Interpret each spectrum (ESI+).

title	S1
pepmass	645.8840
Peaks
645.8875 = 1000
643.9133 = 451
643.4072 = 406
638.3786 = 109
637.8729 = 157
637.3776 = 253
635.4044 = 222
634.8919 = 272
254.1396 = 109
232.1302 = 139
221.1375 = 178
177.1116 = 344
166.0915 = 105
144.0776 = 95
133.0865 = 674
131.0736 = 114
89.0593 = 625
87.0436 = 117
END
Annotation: By mass alone: 89.0593 C4H9O2+, 87.0436 C4H7O2+. Possible markers: 89.0593 (polyethylene glycol unit). RT = 3.6 min

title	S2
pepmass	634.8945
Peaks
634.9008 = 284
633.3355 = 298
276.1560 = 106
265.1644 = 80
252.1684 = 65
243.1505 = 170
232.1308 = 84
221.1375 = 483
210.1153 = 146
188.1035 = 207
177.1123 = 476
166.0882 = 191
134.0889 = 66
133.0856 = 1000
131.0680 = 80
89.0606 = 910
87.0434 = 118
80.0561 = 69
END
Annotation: By mass alone: 89.0606 C4H9O2+, 87.0434 C4H7O2+. Possible markers: 89.0606 (polyethylene glycol unit). RT = 3.6 min

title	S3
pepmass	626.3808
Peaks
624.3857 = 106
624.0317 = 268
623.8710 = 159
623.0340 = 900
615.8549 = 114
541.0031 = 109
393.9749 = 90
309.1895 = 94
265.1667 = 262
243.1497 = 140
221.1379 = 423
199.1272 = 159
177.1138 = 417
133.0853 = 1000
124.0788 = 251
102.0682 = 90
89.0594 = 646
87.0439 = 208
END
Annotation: By mass alone: 89.0594 C4H9O2+, 87.0439 C4H7O2+. Possible markers: 89.0594 (polyethylene glycol unit). RT = 3.6 min

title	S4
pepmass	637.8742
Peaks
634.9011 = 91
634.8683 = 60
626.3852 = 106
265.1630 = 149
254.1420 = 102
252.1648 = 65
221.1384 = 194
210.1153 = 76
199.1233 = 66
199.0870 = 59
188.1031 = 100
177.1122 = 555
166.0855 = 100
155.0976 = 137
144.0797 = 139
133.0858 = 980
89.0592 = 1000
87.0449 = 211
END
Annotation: By mass alone: 89.0592 C4H9O2+, 87.0449 C4H7O2+. Possible markers: 89.0592 (polyethylene glycol unit). RT = 3.6 min

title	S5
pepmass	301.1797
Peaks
301.1799 = 571 = precursor
284.1732 = 179
283.1693 = 1000 = C19H23O2+
265.1572 = 259 = C19H21O+
229.1216 = 93 = C15H17O2+
225.1292 = 95
187.1155 = 98
185.0970 = 123 = C13H13O+
173.0938 = 241
163.1134 = 252
157.1035 = 141
149.0964 = 213 = C10H13O+
147.1137 = 88
147.0793 = 254 = C10H11O+
143.0932 = 118
137.0959 = 91 = C9H13O+
135.0828 = 366
121.0652 = 793 = C8H9O+
END
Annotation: The ion is C19H25O3+. This scan alone may not settle the call. (p = 0.98). RT = 3.6 min.
Possible structures for C19H24O3 [M+H]+ (probability): 24% Testolactone, CC12CCC3C(CCC4=CC(=O)C=CC43C)C1CCC(=O)O2 | 16% 9alpha-hydroxyandrosta-1,4-diene-3,17-dione, CC12CCC3(O)C(CCC4=CC(=O)C=CC43C)C1CCC2=O | 11% CC12C=CC(=O)C=C1CCC1C2C(O)CC2(C)C(=O)CCC12 | 49% not listed

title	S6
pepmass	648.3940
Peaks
646.3812 = 271
645.8887 = 270
637.3719 = 245
353.2161 = 142 = C16H33O8+
309.1884 = 107
265.1652 = 251 = C12H25O6+
243.1513 = 378
221.1399 = 512 = C13H19NO2+•
199.1244 = 273
177.1114 = 610 = C8H17O4+
175.0973 = 104 = C8H15O4+
155.1007 = 180
134.0882 = 122
133.0860 = 1000
124.0822 = 103
102.0670 = 131
89.0592 = 644 = C4H9O2+
87.0443 = 176 = C4H7O2+
END
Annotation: Best ion formula, uncertain: C32H58NO12+. This scan alone may not settle the call. (p = 0.80). RT = 3.7 min

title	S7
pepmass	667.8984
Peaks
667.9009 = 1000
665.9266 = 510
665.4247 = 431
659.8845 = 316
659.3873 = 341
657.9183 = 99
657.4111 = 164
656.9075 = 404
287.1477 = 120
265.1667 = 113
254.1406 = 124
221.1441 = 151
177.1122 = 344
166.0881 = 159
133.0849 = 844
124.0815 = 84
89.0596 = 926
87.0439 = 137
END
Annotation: By mass alone: 89.0596 C4H9O2+, 87.0439 C4H7O2+. Possible markers: 89.0596 (polyethylene glycol unit). RT = 3.7 min

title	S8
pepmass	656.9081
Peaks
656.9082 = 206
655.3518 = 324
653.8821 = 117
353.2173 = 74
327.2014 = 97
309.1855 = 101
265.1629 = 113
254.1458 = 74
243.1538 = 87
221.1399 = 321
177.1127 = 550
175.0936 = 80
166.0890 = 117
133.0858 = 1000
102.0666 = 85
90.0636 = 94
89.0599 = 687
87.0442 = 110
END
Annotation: By mass alone: 89.0599 C4H9O2+, 87.0442 C4H7O2+. Possible markers: 89.0599 (polyethylene glycol unit). RT = 3.7 min

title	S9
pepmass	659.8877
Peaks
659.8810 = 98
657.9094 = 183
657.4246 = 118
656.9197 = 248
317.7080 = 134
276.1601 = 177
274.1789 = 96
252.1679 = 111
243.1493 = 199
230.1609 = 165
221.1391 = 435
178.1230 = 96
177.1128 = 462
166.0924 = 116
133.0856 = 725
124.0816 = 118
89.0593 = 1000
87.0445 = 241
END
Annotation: By mass alone: 89.0593 C4H9O2+, 87.0445 C4H7O2+. Possible markers: 89.0593 (polyethylene glycol unit). RT = 3.7 min

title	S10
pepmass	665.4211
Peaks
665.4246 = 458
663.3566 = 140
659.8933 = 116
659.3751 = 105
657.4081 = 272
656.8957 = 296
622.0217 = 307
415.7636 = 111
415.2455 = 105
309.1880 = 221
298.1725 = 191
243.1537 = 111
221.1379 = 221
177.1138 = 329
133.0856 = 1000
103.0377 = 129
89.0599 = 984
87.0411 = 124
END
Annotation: Best ion formula, uncertain: C32H66KO11+. This scan alone may not settle the call. RT = 3.7 min

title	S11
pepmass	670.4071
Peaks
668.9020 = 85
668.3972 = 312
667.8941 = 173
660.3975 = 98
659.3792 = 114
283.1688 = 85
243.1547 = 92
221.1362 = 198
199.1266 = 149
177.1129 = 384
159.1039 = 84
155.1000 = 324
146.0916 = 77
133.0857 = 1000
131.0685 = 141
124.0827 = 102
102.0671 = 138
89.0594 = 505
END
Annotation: By mass alone: 146.0916 C5H12N3O2+, 89.0594 C4H9O2+. Possible markers: 89.0594 (polyethylene glycol unit). RT = 3.7 min

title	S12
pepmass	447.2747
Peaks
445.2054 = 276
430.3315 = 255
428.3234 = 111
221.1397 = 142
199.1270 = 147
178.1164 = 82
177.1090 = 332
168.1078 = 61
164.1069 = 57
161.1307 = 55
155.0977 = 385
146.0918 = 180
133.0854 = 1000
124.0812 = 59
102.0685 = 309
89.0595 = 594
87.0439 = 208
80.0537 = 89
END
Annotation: Best ion formula, uncertain: C26H39O6+. This scan alone may not settle the call. RT = 3.7 min

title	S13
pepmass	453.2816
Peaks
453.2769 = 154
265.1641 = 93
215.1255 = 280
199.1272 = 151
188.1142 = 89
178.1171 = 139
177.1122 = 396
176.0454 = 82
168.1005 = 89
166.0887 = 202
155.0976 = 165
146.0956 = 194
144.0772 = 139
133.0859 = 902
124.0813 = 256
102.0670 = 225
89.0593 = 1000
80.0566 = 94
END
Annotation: By mass alone: 146.0956 C10H12N+, 89.0593 C4H9O2+. Possible markers: 89.0593 (polyethylene glycol unit). RT = 3.7 min

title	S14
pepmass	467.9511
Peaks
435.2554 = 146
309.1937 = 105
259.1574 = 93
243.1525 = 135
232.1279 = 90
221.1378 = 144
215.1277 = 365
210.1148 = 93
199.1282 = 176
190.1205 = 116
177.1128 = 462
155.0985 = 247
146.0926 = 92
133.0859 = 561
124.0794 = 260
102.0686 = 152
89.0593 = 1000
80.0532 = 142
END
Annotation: Ranked ion formulas (unconfirmed): C13H18BrCl2KN3O4+ (45% of fragment height). By mass alone: 89.0593 C4H9O2+. Possible markers: 89.0593 (polyethylene glycol unit). RT = 3.7 min

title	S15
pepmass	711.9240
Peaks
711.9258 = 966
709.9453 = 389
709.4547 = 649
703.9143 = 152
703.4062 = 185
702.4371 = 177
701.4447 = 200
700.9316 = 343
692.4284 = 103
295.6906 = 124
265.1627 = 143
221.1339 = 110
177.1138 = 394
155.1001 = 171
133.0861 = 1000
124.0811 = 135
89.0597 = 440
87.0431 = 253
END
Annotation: By mass alone: 89.0597 C4H9O2+, 87.0431 C4H7O2+. Possible markers: 89.0597 (polyethylene glycol unit). RT = 3.7 min

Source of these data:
Species: Homo sapiens
Mass spectrometer: maXis
Study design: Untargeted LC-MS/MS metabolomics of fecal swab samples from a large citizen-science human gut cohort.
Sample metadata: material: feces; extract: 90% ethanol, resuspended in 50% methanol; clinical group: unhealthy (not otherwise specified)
Project: AmericanGut3K dataset
